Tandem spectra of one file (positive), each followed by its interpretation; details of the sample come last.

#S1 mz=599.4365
(57.0342,50) (C3H5O+)
(59.0499,1000) (C3H7O+)
(71.0864,35)
(89.0603,165) (C4H9O2+)
(101.0601,247) (C5H9O2+)
(104.1075,41)
(117.0912,210) (C6H13O2+)
(133.0864,54) (C6H13O3+)
(413.1811,33)
(488.8563,30)
Result: [M+H]+ of C30H62O11; a weak lead is CC(O)COC(C)COC(C)COC(C)COC(C)COCC(C)OCC(C)OCC(C)OCC(C)OCC(C)O or something close to it. Class: Organooxygen compounds. Confidence 0.52. Retention 14.5 min.
Ranked candidates for C30H62O11 [M+H]+: PPG (10), CC(O)COC(C)COC(C)COC(C)COC(C)COC(C)COC(C)COC(C)COC(C)COC(C)CO 30%; CC(O)COC(C)COC(C)COC(C)COC(C)COCC(C)OCC(C)OCC(C)OCC(C)OCC(C)O 13%; other 57%

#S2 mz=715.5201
(57.0342,97) (C3H5O+)
(59.0499,1000) (C3H7O+)
(65.9442,38)
(101.0604,323) (C5H9O2+)
(115.0756,52) (C6H11O2+)
(117.0913,227) (C6H13O2+)
(301.2335,37)
(494.8134,39)
(518.5545,40)
Result: [M+H]+ of C36H74O13, probably PPG (12), CC(O)COC(C)COC(C)COC(C)COC(C)COC(C)COC(C)COC(C)COC(C)COC(C)COC(C)COC(C)CO. Class: Organooxygen compounds. Confidence 0.90. Retention 14.5 min.
Ranked candidates for C36H74O13 [M+H]+: PPG (12), CC(O)COC(C)COC(C)COC(C)COC(C)COC(C)COC(C)COC(C)COC(C)COC(C)COC(C)COC(C)CO 90%; other 10%

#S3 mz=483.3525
(57.0342,82) (C3H5O+)
(59.0499,1000) (C3H7O+)
(66.9269,84)
(85.1018,21)
(89.0600,100) (C4H9O2+)
(101.0601,169) (C5H9O2+)
(115.0754,22)
(117.0911,186) (C6H13O2+)
(133.0858,61) (C6H13O3+)
(311.2570,105)
Result: Tentatively PPG (8), CC(O)COC(C)COC(C)COC(C)COC(C)COC(C)COC(C)COC(C)CO (C24H50O9, [M+H]+). Class: Organooxygen compounds. Confidence 0.57. Retention 14.5 min.
Ranked candidates for C24H50O9 [M+H]+: PPG (8), CC(O)COC(C)COC(C)COC(C)COC(C)COC(C)COC(C)COC(C)CO 57%; other 43%

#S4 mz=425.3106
(57.0343,75) (C3H5O+)
(59.0499,1000) (C3H7O+)
(89.0600,34)
(101.0601,149) (C5H9O2+)
(117.0912,171) (C6H13O2+)
(175.1323,29)
(266.2472,36)
(281.1354,69)
(285.2422,80)
(365.1933,266)
Result: Tentatively PPG (7), CC(O)COC(C)COC(C)COC(C)COC(C)COC(C)COC(C)CO (C21H44O8, [M+H]+). Class: Organooxygen compounds. Confidence 0.70. Retention 14.5 min.
Ranked candidates for C21H44O8 [M+H]+: PPG (7), CC(O)COC(C)COC(C)COC(C)COC(C)COC(C)COC(C)CO 70%; other 30%

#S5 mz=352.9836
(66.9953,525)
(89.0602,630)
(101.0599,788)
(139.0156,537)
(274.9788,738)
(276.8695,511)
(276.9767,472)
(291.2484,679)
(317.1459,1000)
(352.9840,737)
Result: Small ions: 101.0599 C5H9O2+, 89.0602 C4H9O2+. Possible markers: 89.0602 (polyethylene glycol unit). No formula scored well. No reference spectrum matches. Retention 14.5 min.

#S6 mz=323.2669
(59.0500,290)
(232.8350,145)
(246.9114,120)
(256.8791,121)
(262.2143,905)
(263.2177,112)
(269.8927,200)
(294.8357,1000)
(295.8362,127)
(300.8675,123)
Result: No formula scored well. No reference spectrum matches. Retention 14.5 min.

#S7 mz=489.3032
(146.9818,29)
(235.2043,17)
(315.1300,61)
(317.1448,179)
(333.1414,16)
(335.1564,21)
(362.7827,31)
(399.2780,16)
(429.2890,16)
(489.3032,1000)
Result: Composition C23H46NaO9+; not identified further. This ion alone may not settle the call. Retention 14.6 min.

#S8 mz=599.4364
(57.0342,123) (C3H5O+)
(59.0499,1000) (C3H7O+)
(89.0600,128) (C4H9O2+)
(101.0597,207) (C5H9O2+)
(115.0753,41) (C6H11O2+)
(117.0913,228) (C6H13O2+)
(133.0859,53) (C6H13O3+)
(141.1499,27)
(280.7152,30)
(563.2551,37)
Result: [M+H]+ of C30H62O11; a weak lead is CC(O)COC(C)COC(C)COC(C)COC(C)COCC(C)OCC(C)OCC(C)OCC(C)OCC(C)O or something close to it. Class: Organooxygen compounds. Confidence 0.52. Retention 14.6 min.
Ranked candidates for C30H62O11 [M+H]+: PPG (10), CC(O)COC(C)COC(C)COC(C)COC(C)COC(C)COC(C)COC(C)COC(C)COC(C)CO 30%; CC(O)COC(C)COC(C)COC(C)COC(C)COCC(C)OCC(C)OCC(C)OCC(C)OCC(C)O 13%; other 57%

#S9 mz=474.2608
(119.0857,225) (C9H11+)
(120.9663,410)
(147.1171,225) (C11H15+)
(175.1482,314) (C13H19+)
(221.9485,240)
(253.8711,211)
(274.7981,226)
(311.2581,869) (C19H35O3+)
(333.2428,1000)
(431.2174,924) (C19H37NaO7P+ loss of C2H5N)
Result: Likely the lipid LPE 16:1 (C21H42NO7P, [M+Na]+). This ion alone may not settle the call. Confidence 0.73. Retention 14.6 min.

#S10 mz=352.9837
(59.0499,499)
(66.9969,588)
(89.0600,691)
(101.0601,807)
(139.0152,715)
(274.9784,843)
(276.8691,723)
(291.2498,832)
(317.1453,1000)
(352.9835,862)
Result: Small ions: 101.0601 C5H9O2+, 89.0600 C4H9O2+, 59.0499 C3H7O+. Possible markers: 89.0600 (polyethylene glycol unit). No formula scored well. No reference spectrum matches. Retention 14.6 min.

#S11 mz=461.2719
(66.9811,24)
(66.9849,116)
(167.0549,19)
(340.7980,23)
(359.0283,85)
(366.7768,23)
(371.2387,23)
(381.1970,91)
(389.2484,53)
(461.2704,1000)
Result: No formula scored well. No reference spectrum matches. Retention 14.6 min.

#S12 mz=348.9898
(57.0706,227) (C4H9+)
(71.0860,209) (C5H11+)
(85.1015,125) (C6H13+)
(89.0600,78)
(139.0152,527)
(196.9734,231)
(272.8745,284)
(272.9820,1000) (C6H13Cl2NaO4P+ loss of C3H5Cl)
(290.2120,64)
(348.9903,666) (precursor)
Result: [M+Na]+ of C9H18Cl3O4P; probably Tris(1-chloro-2-propyl)phosphate, CC(CCl)OP(=O)(OC(C)CCl)OC(C)CCl or a near isomer. Class: Organic phosphoric acids and derivatives. Confidence 0.81. Retention 14.6 min.
Ranked candidates for C9H18Cl3O4P [M+Na]+: Tris(1-chloro-2-propyl)phosphate, CC(CCl)OP(=O)(OC(C)CCl)OC(C)CCl 47%; Tris(3-chloropropyl) phosphate, O=P(OCCCCl)(OCCCCl)OCCCCl 9%; Tris(2-chloropropyl) phosphate, CC(Cl)COP(=O)(OCC(C)Cl)OCC(C)Cl 6%; bis(1-chloropropan-2-yl) 2-chloropropyl phosphate, CC(Cl)COP(=O)(OC(C)CCl)OC(C)CCl 5%; other 33%

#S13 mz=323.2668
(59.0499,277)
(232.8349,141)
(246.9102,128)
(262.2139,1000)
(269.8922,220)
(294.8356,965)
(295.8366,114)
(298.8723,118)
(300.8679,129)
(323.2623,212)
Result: Small ions: 59.0499 C3H7O+. No formula scored well. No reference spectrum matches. Retention 14.7 min.

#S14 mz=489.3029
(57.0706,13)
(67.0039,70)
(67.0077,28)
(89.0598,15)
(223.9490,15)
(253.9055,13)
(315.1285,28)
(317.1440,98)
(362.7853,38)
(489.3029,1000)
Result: Composition C23H46NaO9+; not identified further. This ion alone may not settle the call. Retention 14.7 min.

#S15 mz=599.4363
(59.0498,1000) (C3H7O+)
(66.0023,31)
(89.0602,158) (C4H9O2+)
(101.0601,230) (C5H9O2+)
(115.0753,55) (C6H11O2+)
(117.0913,238) (C6H13O2+)
(133.0860,67) (C6H13O3+)
(163.0293,38)
(313.3468,40) (C21H45O+)
Result: [M+H]+ of C30H62O11; a weak lead is CC(O)COC(C)COC(C)COC(C)COC(C)COCC(C)OCC(C)OCC(C)OCC(C)OCC(C)O or something close to it. Class: Organooxygen compounds. Confidence 0.52. Retention 14.7 min.
Ranked candidates for C30H62O11 [M+H]+: PPG (10), CC(O)COC(C)COC(C)COC(C)COC(C)COC(C)COC(C)COC(C)COC(C)COC(C)CO 30%; CC(O)COC(C)COC(C)COC(C)COC(C)COCC(C)OCC(C)OCC(C)OCC(C)OCC(C)O 13%; other 57%

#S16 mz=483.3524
(57.0343,98) (C3H5O+)
(57.0706,23)
(59.0499,1000) (C3H7O+)
(66.9746,81)
(81.0704,19)
(89.0602,88) (C4H9O2+)
(101.0600,194) (C5H9O2+)
(117.0912,212) (C6H13O2+)
(133.0861,42) (C6H13O3+)
(311.2574,78)
Result: [M+H]+ of C24H50O9; probably PPG (8), CC(O)COC(C)COC(C)COC(C)COC(C)COC(C)COC(C)COC(C)CO or a near isomer. Class: Organooxygen compounds. Confidence 0.80. Retention 14.7 min.
Ranked candidates for C24H50O9 [M+H]+: PPG (8), CC(O)COC(C)COC(C)COC(C)COC(C)COC(C)COC(C)COC(C)CO 21%; CC(O)COC(C)COC(C)COC(C)COCC(C)OCC(C)OCC(C)OCC(C)O 13%; other 66%

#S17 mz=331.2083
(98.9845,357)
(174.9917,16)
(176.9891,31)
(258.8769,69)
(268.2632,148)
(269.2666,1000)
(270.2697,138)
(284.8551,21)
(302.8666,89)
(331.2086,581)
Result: Best ion formula, uncertain: C15H32NaO6+. This ion alone may not settle the call. Much of the strong signal is not assigned to this ion. Retention 14.7 min.

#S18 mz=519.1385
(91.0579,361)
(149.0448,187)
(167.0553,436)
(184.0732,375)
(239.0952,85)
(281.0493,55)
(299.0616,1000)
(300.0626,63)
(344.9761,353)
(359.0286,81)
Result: Reads as siloxane background ion. Confidence 0.95. Retention 14.7 min.

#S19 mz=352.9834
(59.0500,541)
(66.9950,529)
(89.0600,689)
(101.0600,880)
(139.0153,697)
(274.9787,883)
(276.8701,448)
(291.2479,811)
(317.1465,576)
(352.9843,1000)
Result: Small ions: 101.0600 C5H9O2+, 89.0600 C4H9O2+. Possible markers: 89.0600 (polyethylene glycol unit). No formula scored well. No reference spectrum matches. Retention 14.7 min.

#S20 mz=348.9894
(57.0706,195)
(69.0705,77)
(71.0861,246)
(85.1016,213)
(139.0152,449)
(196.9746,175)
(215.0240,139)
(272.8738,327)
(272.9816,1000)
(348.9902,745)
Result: Composition C9H18Cl3NaO4P+; not identified further. Retention 14.7 min.

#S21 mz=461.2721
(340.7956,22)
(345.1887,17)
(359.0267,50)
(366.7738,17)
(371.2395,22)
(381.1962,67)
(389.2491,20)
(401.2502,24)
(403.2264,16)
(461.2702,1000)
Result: Reads as siloxane background ion. This scan alone may not settle the call. Confidence 0.93. Retention 14.7 min.

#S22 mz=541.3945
(57.0342,36)
(59.0499,1000) (C3H7O+)
(89.0597,19)
(99.0443,26)
(101.0600,261) (C5H9O2+)
(117.0911,161) (C6H13O2+)
(136.9997,25)
(471.8684,21)
Result: [M+H]+ of C27H56O10, probably PPG (9), CC(O)COC(C)COC(C)COC(C)COC(C)COC(C)COC(C)COC(C)COC(C)CO. Class: Organooxygen compounds. Confidence 0.71. Retention 14.7 min.
Ranked candidates for C27H56O10 [M+H]+: PPG (9), CC(O)COC(C)COC(C)COC(C)COC(C)COC(C)COC(C)COC(C)COC(C)CO 71%; other 29%

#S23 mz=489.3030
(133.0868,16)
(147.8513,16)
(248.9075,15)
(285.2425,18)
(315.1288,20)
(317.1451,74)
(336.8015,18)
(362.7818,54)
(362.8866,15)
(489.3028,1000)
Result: Composition C23H46NaO9+; not identified further. This ion alone may not settle the call. Retention 14.8 min.

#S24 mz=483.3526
(57.0343,73) (C3H5O+)
(57.0706,20)
(59.0499,1000) (C3H7O+)
(89.0601,108) (C4H9O2+)
(101.0600,186) (C5H9O2+)
(115.0758,23)
(117.0912,187) (C6H13O2+)
(133.0858,57) (C6H13O3+)
(311.2576,86)
(374.7596,13)
Result: Tentatively PPG (8), CC(O)COC(C)COC(C)COC(C)COC(C)COC(C)COC(C)COC(C)CO (C24H50O9, [M+H]+). Class: Organooxygen compounds. Confidence 0.57. Retention 14.8 min.
Ranked candidates for C24H50O9 [M+H]+: PPG (8), CC(O)COC(C)COC(C)COC(C)COC(C)COC(C)COC(C)COC(C)CO 57%; other 43%

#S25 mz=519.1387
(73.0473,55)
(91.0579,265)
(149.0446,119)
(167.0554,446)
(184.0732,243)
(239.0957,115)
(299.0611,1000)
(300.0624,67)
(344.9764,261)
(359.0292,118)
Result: Reads as siloxane background ion. Confidence 0.95. Retention 14.8 min.

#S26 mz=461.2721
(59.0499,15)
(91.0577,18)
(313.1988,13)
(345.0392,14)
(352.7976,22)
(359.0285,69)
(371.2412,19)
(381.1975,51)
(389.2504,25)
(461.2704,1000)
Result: Reads as siloxane background ion. This scan alone may not settle the call. Confidence 0.93. Retention 14.8 min.

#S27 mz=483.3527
(57.0342,98) (C3H5O+)
(59.0499,1000) (C3H7O+)
(71.0861,15)
(89.0602,117) (C4H9O2+)
(99.0807,14)
(101.0601,155) (C5H9O2+)
(115.0759,19)
(117.0912,207) (C6H13O2+)
(133.0861,61) (C6H13O3+)
(311.2584,73)
Result: Tentatively PPG (8), CC(O)COC(C)COC(C)COC(C)COC(C)COC(C)COC(C)COC(C)CO (C24H50O9, [M+H]+). Class: Organooxygen compounds. Confidence 0.57. Retention 14.9 min.
Ranked candidates for C24H50O9 [M+H]+: PPG (8), CC(O)COC(C)COC(C)COC(C)COC(C)COC(C)COC(C)COC(C)CO 57%; other 43%

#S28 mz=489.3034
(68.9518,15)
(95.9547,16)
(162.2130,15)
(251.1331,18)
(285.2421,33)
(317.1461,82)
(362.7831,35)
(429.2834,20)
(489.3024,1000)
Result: Composition C23H46NaO9+; not identified further. This ion alone may not settle the call. Retention 14.9 min.

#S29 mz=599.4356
(57.0342,106) (C3H5O+)
(59.0500,1000) (C3H7O+)
(89.0602,162) (C4H9O2+)
(101.0600,245) (C5H9O2+)
(115.0760,31)
(117.0913,223) (C6H13O2+)
(120.9197,25)
(133.0856,51) (C6H13O3+)
(223.0788,26)
(223.9540,27)
Result: [M+H]+ of C30H62O11; a weak lead is CC(O)COC(C)COC(C)COC(C)COC(C)COCC(C)OCC(C)OCC(C)OCC(C)OCC(C)O or something close to it. Class: Organooxygen compounds. Confidence 0.52. Retention 14.9 min.
Ranked candidates for C30H62O11 [M+H]+: PPG (10), CC(O)COC(C)COC(C)COC(C)COC(C)COC(C)COC(C)COC(C)COC(C)COC(C)CO 30%; CC(O)COC(C)COC(C)COC(C)COC(C)COCC(C)OCC(C)OCC(C)OCC(C)OCC(C)O 13%; other 57%

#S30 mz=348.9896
(57.0706,123) (C4H9+)
(71.0861,207) (C5H11+)
(85.1016,155) (C6H13+)
(89.0603,150)
(139.0152,487)
(196.9742,156)
(215.0230,142)
(272.8734,426)
(272.9818,1000) (C6H13Cl2NaO4P+ loss of C3H5Cl)
(348.9898,807) (precursor)
Result: [M+Na]+ of C9H18Cl3O4P; probably Tris(1-chloro-2-propyl)phosphate, CC(CCl)OP(=O)(OC(C)CCl)OC(C)CCl or a near isomer. Class: Organic phosphoric acids and derivatives. Confidence 0.81. Retention 14.9 min.
Ranked candidates for C9H18Cl3O4P [M+Na]+: Tris(1-chloro-2-propyl)phosphate, CC(CCl)OP(=O)(OC(C)CCl)OC(C)CCl 47%; Tris(3-chloropropyl) phosphate, O=P(OCCCCl)(OCCCCl)OCCCCl 9%; Tris(2-chloropropyl) phosphate, CC(Cl)COP(=O)(OCC(C)Cl)OCC(C)Cl 6%; bis(1-chloropropan-2-yl) 2-chloropropyl phosphate, CC(Cl)COP(=O)(OC(C)CCl)OC(C)CCl 5%; other 33%

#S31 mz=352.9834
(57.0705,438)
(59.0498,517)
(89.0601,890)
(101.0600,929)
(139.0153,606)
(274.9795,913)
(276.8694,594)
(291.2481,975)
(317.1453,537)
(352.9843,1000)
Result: Small ions: 101.0600 C5H9O2+, 89.0601 C4H9O2+, 59.0498 C3H7O+, 57.0705 C4H9+. Possible markers: 89.0601 (polyethylene glycol unit). No formula scored well. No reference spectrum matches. Retention 14.9 min.

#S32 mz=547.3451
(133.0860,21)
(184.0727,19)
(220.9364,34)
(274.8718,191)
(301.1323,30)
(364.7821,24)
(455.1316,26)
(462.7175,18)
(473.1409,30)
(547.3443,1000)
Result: Best ion formula, uncertain: C26H52NaO10+. This ion alone may not settle the call. Retention 14.9 min.

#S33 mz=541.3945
(57.0342,89) (C3H5O+)
(59.0499,1000) (C3H7O+)
(66.8878,208)
(89.0600,23)
(99.0444,34)
(101.0600,227) (C5H9O2+)
(115.0756,32)
(117.0912,156) (C6H13O2+)
(374.3565,25)
(461.2541,33)
Result: [M+H]+ of C27H56O10, probably PPG (9), CC(O)COC(C)COC(C)COC(C)COC(C)COC(C)COC(C)COC(C)COC(C)CO. Class: Organooxygen compounds. Confidence 0.70. Retention 14.9 min.
Ranked candidates for C27H56O10 [M+H]+: PPG (9), CC(O)COC(C)COC(C)COC(C)COC(C)COC(C)COC(C)COC(C)COC(C)CO 70%; other 30%

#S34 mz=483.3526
(57.0342,84) (C3H5O+)
(59.0499,1000) (C3H7O+)
(71.0863,39)
(85.1017,21)
(89.0602,109) (C4H9O2+)
(101.0600,185) (C5H9O2+)
(115.0756,19)
(117.0914,225) (C6H13O2+)
(133.0862,61) (C6H13O3+)
(311.2577,141)
Result: [M+H]+ of C24H50O9; probably PPG (8), CC(O)COC(C)COC(C)COC(C)COC(C)COC(C)COC(C)COC(C)CO or a near isomer. Class: Organooxygen compounds. Confidence 0.80. Retention 14.9 min.
Ranked candidates for C24H50O9 [M+H]+: PPG (8), CC(O)COC(C)COC(C)COC(C)COC(C)COC(C)COC(C)COC(C)CO 21%; CC(O)COC(C)COC(C)COC(C)COCC(C)OCC(C)OCC(C)OCC(C)O 13%; other 66%

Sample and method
Species: Bathymodiolus puteoserpentis
Acquired on: Q Exactive
Preparation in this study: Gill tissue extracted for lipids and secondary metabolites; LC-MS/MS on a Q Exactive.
Material: gill tissue
Data set: Bathymodiolus comp
Accession: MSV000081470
